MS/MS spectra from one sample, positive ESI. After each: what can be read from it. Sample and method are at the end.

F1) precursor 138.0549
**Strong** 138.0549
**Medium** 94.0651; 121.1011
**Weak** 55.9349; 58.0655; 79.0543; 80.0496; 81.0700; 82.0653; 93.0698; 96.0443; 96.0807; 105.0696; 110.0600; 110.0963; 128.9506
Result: Composition C7H8NO2+; not identified further. Eluted at 0.3 min.

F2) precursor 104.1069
**Strong** 104.1069 [C5H14NO+ precursor]
**Medium** 58.0655 [C3H8N+]; 60.0812 [C3H10N+]; 97.0076
**Weak** 60.9868; 78.9972; 87.0441; 99.0032
Result: Likely Choline, C[N+](C)(C)CCO or a close isomer (C5H14NO, [M]+). Likely class: Organonitrogen compounds. Estimated probability 0.75. Eluted at 0.3 min.
Candidates for C5H14NO [M]+, with the chance of each: 0.47 Choline, C[N+](C)(C)CCO | 0.53 other

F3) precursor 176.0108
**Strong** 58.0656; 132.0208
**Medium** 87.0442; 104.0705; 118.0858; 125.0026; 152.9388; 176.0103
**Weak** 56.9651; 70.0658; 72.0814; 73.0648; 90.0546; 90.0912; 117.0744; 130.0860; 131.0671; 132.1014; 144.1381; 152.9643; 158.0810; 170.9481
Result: Composition C7H7KNO2+; not identified further. This ion alone may not settle the call. Eluted at 0.3 min.

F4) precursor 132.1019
**Strong** 90.0550 [C3H8NO2+]; 132.1019 [C6H14NO2+ precursor]
**Medium** 58.0656 [C3H8N+]; 59.0734; 72.9374; 90.9032; 90.9477; 99.0033; 113.9637; 122.0192
**Weak** 60.0812; 68.0498; 72.0811 [C4H10N+]; 73.0287 [C3H5O2+]; 82.9283; 86.0601 [C4H8NO+]; 86.0965 [C5H12N+]; 87.0439 [C4H7O2+]; 87.0553; 97.0076; 100.0242; 100.9387; 108.9139; 108.9583; 114.0917; 118.9675; 123.9549; 126.9243
Result: Ion C6H14NO2+, likely [M+H]+ of C6H13NO2; structure open. Estimated probability 0.73. Eluted at 0.3 min.

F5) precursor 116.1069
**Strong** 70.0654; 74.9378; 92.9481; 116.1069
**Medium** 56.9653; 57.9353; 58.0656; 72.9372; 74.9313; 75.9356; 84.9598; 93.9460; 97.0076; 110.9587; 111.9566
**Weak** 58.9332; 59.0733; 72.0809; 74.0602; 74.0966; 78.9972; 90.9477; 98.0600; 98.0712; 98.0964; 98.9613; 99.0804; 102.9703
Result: Composition C6H14NO+; not identified further. A better scan would help confirm this. Eluted at 0.3 min.

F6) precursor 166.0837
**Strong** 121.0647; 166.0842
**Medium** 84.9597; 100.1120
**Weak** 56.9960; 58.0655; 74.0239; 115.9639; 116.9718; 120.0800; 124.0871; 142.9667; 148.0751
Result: Composition C7H13NNaO2+; not identified further. This ion alone may not settle the call. Eluted at 0.3 min.

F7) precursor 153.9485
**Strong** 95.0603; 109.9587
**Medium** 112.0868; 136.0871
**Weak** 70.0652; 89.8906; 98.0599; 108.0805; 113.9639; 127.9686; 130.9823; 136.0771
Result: Mass differences fit CO2 to 109.9587. Eluted at 0.3 min.

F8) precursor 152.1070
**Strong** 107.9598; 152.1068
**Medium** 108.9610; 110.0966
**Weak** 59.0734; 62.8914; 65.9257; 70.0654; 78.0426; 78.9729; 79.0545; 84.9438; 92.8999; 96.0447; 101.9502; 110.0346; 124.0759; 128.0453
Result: Best ion formula, uncertain: C9H14NO+. Eluted at 0.3 min.

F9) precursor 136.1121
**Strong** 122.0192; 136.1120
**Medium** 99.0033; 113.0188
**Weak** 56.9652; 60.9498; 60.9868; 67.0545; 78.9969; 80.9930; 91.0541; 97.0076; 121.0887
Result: Best ion formula, uncertain: C9H14N+. Eluted at 0.3 min.

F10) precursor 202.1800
**Strong** 102.0913 [C5H12NO+]; 202.1800 [C11H24NO2+ precursor]
**Medium** 62.0605 [C2H8NO+]
**Weak** 57.0704; 60.0713; 70.0109; 72.0308; 84.0807; 85.0648 [C5H9O+]; 123.1169 [C9H15+]; 146.1172
Result: Likely 4-Hydroxy-1-(2-hydroxyethyl)-2,2,6,6-tetramethylpiperidine, CC1(C)CC(O)CC(C)(C)N1CCO (C11H23NO2, [M+H]+). Likely class: Piperidines. Estimated probability 0.78. Eluted at 0.3 min.
Candidates for C11H23NO2 [M+H]+, with the chance of each: 0.78 4-Hydroxy-1-(2-hydroxyethyl)-2,2,6,6-tetramethylpiperidine, CC1(C)CC(O)CC(C)(C)N1CCO | 0.04 1-(2-hydroxyethyl)-2,2,5,6-tetramethylpiperidin-4-ol, CC1C(O)CC(C)(C)N(CCO)C1C | 0.04 1-(2-hydroxyethyl)-2,2,5,5-tetramethylpiperidin-4-ol, CC1(C)CN(CCO)C(C)(C)CC1O | 0.14 other

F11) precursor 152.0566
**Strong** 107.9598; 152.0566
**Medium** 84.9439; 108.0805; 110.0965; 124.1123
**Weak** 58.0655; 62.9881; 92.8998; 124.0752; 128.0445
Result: Composition C5H6N5O+; not identified further. A better scan would help confirm this. Eluted at 0.4 min.

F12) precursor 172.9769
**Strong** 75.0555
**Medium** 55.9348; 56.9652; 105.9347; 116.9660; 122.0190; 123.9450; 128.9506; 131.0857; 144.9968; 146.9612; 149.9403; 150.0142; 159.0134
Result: Reads as inorganic or metal-containing ion. A better scan would help confirm this. Estimated probability 0.78. Eluted at 0.4 min.

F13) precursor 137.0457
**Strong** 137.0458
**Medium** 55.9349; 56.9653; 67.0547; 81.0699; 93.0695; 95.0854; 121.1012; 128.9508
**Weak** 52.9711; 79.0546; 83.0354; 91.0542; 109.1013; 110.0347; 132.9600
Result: Composition C5H5N4O+; not identified further. A better scan would help confirm this. Eluted at 0.4 min.

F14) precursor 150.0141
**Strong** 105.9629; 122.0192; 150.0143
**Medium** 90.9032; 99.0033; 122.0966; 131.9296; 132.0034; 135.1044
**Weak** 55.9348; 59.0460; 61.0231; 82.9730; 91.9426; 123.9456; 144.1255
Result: Mass differences fit H2O to 132.0034, CO to 122.0192. Eluted at 0.4 min.

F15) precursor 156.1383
**Strong** 58.0656 [C3H8N+]; 156.1382 [C9H18NO+ precursor]
**Medium** 74.0966 [C4H12N+]; 83.0492 [C5H7O+]; 110.0708; 130.0625; 138.1280 [C9H16N+]
**Weak** 53.9965; 56.9652; 65.0918; 72.9374; 134.0059
Result: Likely Triacetonamine, CC1(C)CC(=O)CC(C)(C)N1 (C9H17NO, [M+H]+). Estimated probability 0.82. Eluted at 0.4 min.
Candidates for C9H17NO [M+H]+, with the chance of each: 0.82 Triacetonamine, CC1(C)CC(=O)CC(C)(C)N1 | 0.18 other

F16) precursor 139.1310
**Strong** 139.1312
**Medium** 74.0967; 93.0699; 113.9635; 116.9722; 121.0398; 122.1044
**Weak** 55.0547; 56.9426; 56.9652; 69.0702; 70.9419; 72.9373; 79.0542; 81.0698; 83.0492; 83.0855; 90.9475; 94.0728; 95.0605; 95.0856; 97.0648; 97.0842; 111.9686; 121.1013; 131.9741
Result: Best ion formula, uncertain: C9H16N+. What was isolated is the M+1 isotope of that ion. Eluted at 0.4 min.

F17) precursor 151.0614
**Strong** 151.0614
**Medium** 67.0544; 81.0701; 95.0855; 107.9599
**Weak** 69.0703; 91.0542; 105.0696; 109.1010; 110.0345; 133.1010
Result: Best ion formula, uncertain: C6H7N4O+. The call may need more than this one scan. Eluted at 0.4 min.

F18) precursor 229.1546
**Strong** 229.1544 [C11H21N2O3+ precursor]
**Medium** 59.9304; 60.0812 [C3H10N+]; 70.0646 [C4H8N+]; 142.0861 [C7H12NO2+]
Result: Ion C11H21N2O3+, likely [M+H]+ of C11H20N2O3; structure open. Likely class: Carboxylic acids and derivatives. Estimated probability 0.78. Eluted at 0.4 min.

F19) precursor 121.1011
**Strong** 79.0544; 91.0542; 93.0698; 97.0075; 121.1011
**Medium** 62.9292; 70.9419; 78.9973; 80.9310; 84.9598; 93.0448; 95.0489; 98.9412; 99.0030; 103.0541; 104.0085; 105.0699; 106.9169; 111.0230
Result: Composition C9H13+; not identified further. A better scan would help confirm this. Eluted at 0.4 min.

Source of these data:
Acquired on: Q Exactive
Method: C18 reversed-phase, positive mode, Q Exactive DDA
Run type: blank
Title: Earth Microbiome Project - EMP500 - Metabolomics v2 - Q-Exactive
